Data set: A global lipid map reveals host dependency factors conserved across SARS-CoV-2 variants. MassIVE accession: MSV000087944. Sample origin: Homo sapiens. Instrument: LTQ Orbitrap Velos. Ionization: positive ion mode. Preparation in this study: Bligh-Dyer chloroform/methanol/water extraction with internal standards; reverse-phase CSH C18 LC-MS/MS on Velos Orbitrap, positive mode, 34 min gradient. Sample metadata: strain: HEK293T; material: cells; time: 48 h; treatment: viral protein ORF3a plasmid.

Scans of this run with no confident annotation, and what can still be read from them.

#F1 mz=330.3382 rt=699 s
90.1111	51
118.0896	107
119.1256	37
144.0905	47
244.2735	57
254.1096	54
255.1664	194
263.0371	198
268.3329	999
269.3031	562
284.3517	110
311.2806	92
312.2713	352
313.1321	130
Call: Tentative composition C20H44NO2+. Much of the strong signal is not assigned to this ion.

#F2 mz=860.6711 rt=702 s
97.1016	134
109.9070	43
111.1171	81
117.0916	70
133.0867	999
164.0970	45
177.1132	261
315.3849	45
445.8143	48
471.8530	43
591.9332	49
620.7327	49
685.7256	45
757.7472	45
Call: Fragment formulas: 177.1132 C8H17O4+, 133.0867 C6H13O3+, 97.1016 C7H13+. [M+NH4]+ of C44H90O14; a weak lead is CCCCCCCCCCCCCCCCCCOCCOCCOCCOCCOCCOCCOCCOCCOCCOCCOCCOCCOCCO or something close to it. Class: Organooxygen compounds. Confidence 0.51.
Candidates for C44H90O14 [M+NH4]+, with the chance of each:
CCCCCCCCCCCCCCCCCCOCCOCCOCCOCCOCCOCCOCCOCCOCCOCCOCCOCCOCCO: 0.51
something else: 0.49

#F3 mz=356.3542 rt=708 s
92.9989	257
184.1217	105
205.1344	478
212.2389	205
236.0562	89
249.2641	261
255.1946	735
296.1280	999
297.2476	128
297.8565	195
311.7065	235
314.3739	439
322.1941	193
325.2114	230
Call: The ion is C22H46NO2+.

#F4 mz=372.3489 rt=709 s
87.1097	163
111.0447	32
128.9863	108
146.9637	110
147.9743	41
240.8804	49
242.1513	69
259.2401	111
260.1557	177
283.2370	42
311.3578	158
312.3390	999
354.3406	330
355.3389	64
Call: The ion is C22H46NO3+.

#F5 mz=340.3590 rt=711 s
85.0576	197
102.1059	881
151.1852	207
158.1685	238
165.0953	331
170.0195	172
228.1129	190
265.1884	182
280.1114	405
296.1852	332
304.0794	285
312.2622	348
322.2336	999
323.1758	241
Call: Tentative composition C22H46NO+. A better scan would help confirm this. Much of the strong signal is not assigned to this ion.

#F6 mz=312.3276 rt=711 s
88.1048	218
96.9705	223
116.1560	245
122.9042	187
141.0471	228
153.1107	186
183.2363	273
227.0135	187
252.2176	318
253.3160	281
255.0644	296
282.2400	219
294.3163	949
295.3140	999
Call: Precursor loses H2O to 294.3163. Tentative composition C20H42NO+. Much of the strong signal is not assigned to this ion.

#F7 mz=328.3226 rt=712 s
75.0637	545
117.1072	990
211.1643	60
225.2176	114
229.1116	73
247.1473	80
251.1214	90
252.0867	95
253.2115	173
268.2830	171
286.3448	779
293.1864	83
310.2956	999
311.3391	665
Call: Tentative composition C20H42NO2+. Much of the strong signal is not assigned to this ion.

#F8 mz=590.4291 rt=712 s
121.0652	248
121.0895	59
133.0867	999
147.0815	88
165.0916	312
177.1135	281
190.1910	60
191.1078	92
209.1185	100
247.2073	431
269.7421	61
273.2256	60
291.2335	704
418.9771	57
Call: Peaks explained: 291.2335 C19H31O2+, 247.2073 C17H27O+, 165.0916 C10H13O2+. [M+NH4]+ of C31H56O9; a weak lead is CCCCCCCCCc1ccc(OCCOCCOCCOCCOCCOCCOCCOCCO)cc1 or something close to it. Confidence 0.52.
Candidates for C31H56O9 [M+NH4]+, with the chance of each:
CCCCCCCCCc1ccc(OCCOCCOCCOCCOCCOCCOCCOCCO)cc1: 0.34
CCC(C)CCC(CC)c1ccc(OCCOCCOCCOCCOCCOCCOCCOCCO)cc1: 0.04
CCCCCCC(C)(C)c1ccc(OCCOCCOCCOCCOCCOCCOCCOCCO)cc1: 0.04
CCCCC(CCCC)c1ccc(OCCOCCOCCOCCOCCOCCOCCOCCO)cc1: 0.03
something else: 0.55

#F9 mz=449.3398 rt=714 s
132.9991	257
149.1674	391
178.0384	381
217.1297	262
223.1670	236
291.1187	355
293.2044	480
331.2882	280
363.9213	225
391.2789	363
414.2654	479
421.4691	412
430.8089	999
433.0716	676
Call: Tentative composition C26H45N2O4+. A better scan would help confirm this. Much of the strong signal is not assigned to this ion.

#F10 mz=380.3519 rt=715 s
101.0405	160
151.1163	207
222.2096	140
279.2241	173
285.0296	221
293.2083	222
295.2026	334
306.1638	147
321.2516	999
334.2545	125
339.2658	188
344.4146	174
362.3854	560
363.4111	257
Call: Tentative composition C22H47NNaO2+. Another ion of the same compound would help confirm this. Much of the strong signal is not assigned to this ion.

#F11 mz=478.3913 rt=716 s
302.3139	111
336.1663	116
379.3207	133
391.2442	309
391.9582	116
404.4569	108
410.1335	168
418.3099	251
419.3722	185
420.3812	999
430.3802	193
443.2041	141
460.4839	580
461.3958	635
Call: Tentative composition C29H52NO4+. Much of the strong signal is not assigned to this ion.

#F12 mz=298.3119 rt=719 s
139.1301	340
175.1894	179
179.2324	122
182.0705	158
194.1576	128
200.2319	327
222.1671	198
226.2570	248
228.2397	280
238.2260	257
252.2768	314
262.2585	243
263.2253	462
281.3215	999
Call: Tentative composition C19H40NO+. Much of the strong signal is not assigned to this ion.

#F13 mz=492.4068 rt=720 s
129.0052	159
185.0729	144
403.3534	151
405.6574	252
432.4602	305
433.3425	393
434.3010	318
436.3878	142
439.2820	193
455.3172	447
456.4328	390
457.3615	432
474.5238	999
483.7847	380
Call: Tentative composition C30H54NO4+. Much of the strong signal is not assigned to this ion.

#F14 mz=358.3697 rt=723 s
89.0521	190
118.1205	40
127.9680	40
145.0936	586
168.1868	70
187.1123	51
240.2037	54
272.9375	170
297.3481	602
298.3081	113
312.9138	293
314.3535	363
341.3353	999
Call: Tentative composition C22H48NO2+.

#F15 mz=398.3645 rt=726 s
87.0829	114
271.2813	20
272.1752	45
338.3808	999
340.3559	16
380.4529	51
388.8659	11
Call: Tentative composition C24H48NO3+. Confidence 0.83.

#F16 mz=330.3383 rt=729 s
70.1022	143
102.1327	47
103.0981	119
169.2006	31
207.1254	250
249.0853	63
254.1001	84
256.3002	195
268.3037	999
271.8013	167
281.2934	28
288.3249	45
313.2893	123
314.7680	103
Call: The ion is C20H44NO2+. Much of the strong signal is not assigned to this ion.

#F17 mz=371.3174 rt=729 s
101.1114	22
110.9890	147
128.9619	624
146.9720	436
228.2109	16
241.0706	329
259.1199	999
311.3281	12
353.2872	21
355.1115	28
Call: The ion is C22H43O4+. A better scan would help confirm this. Much of the strong signal is not assigned to this ion.

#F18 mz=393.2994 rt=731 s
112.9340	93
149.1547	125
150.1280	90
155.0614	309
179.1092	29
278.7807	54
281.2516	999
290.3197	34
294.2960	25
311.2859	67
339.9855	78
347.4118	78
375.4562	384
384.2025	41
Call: The ion is C22H42NaO4+. Another ion of the same compound would help confirm this. Much of the strong signal is not assigned to this ion.

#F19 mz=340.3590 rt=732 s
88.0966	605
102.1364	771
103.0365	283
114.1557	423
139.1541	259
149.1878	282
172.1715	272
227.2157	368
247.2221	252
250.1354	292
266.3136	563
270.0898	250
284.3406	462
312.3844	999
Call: Tentative composition C22H46NO+. A better scan would help confirm this. Much of the strong signal is not assigned to this ion.

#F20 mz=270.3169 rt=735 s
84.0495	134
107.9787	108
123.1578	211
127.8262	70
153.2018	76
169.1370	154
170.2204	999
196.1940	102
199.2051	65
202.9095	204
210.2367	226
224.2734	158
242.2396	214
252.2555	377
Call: Tentative composition C18H40N+. Much of the strong signal is not assigned to this ion.

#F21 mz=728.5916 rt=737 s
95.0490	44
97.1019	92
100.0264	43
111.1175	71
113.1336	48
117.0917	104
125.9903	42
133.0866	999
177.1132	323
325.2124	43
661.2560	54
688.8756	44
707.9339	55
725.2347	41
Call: Fragments: 117.0917 C6H13O2+, 113.1336 C8H17+, 111.1175 C8H15+, 97.1019 C7H13+. [M+NH4]+ of C38H78O11; a weak lead is CCCCCCCCCCCCCCCCCCOCCOCCOCCOCCOCCOCCOCCOCCOCCOCCO or something close to it. Class: Organooxygen compounds. Confidence 0.59.
Candidates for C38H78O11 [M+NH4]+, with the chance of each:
CCCCCCCCCCCCCCCCCCOCCOCCOCCOCCOCCOCCOCCOCCOCCOCCO: 0.59
something else: 0.41

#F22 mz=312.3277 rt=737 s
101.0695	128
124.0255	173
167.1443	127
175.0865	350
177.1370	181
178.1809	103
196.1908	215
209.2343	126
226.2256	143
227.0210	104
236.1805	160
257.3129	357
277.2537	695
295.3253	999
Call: Tentative composition C20H42NO+. Much of the strong signal is not assigned to this ion.

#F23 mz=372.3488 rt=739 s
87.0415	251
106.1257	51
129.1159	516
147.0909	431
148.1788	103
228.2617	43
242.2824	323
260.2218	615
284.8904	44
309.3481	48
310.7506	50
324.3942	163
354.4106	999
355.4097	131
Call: Tentative composition C22H46NO3+. Much of the strong signal is not assigned to this ion.

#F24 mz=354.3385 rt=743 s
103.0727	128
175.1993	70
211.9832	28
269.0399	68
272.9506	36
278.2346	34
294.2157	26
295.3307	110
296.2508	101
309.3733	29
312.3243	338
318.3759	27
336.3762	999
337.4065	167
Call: Tentative composition C22H44NO2+. A better scan would help confirm this. Much of the strong signal is not assigned to this ion.

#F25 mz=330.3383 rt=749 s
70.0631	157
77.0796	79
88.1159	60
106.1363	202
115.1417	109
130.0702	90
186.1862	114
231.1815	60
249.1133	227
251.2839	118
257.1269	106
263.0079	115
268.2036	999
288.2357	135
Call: Tentative composition C20H44NO2+. Much of the strong signal is not assigned to this ion.

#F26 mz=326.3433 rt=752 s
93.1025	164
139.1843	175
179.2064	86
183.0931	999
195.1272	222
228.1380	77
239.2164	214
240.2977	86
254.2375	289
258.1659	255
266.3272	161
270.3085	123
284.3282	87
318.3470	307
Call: Tentative composition C21H44NO+. A better scan would help confirm this. Much of the strong signal is not assigned to this ion.

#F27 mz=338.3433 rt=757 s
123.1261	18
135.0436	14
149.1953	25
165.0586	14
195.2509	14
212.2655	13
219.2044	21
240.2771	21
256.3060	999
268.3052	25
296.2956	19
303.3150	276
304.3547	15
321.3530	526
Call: Tentative composition C22H44NO+. A better scan would help confirm this. Much of the strong signal is not assigned to this ion.

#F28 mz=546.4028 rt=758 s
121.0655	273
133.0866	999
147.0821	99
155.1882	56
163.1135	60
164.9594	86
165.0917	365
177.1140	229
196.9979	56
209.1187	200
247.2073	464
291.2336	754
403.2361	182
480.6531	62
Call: Assigned ions: 403.2361 C20H35O8+, 291.2336 C19H31O2+, 247.2073 C17H27O+, 209.1187 C12H17O3+, 165.0917 C10H13O2+, 121.0655 C8H9O+. [M+NH4]+ of C29H52O8; a weak lead is CCCCCCCCCc1ccc(OCCOCCOCCOCCOCCOCCOCCO)cc1 or something close to it. Confidence 0.51.
Candidates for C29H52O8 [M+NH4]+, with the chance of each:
CCCCCCCCCc1ccc(OCCOCCOCCOCCOCCOCCOCCO)cc1: 0.21
CCCCCCC(C)(C)c1ccc(OCCOCCOCCOCCOCCOCCOCCO)cc1: 0.17
something else: 0.62

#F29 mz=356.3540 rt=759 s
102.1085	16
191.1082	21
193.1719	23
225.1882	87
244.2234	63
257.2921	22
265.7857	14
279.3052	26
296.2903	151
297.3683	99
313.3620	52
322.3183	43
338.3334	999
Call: Tentative composition C22H46NO2+. A better scan would help confirm this. Much of the strong signal is not assigned to this ion.
